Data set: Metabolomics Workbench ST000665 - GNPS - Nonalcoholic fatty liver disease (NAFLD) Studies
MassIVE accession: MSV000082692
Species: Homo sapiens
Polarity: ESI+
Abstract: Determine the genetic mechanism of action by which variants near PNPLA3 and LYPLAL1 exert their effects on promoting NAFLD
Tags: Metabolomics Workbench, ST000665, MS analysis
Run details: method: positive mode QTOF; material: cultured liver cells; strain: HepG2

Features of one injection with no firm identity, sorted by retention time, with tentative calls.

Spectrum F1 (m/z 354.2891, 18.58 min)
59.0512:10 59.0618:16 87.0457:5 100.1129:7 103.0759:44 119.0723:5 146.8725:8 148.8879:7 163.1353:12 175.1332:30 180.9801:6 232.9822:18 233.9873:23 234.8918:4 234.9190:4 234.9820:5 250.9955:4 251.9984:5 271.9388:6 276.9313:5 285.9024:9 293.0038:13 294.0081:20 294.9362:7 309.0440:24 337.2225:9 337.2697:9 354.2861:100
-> Low-mass fragments fit 103.0759 C5H11O2+, 100.1129 C6H14N+.

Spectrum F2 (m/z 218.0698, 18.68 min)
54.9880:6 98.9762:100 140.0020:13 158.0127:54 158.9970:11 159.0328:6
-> Reads as calcium adduct ion (CaC7H16NO4+). (p = 0.62)

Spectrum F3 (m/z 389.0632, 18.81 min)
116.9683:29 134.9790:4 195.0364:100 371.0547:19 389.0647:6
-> The ion at 195.0364 would be the monomer if this is a proton-bound dimer. Losses from the precursor: H2O to 371.0547.

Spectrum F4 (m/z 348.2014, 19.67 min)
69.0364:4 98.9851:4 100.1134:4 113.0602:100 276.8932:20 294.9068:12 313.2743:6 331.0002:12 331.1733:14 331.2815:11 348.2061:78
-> Tentative formulas, best first: C16H30NO7+ (34% of fragment height).
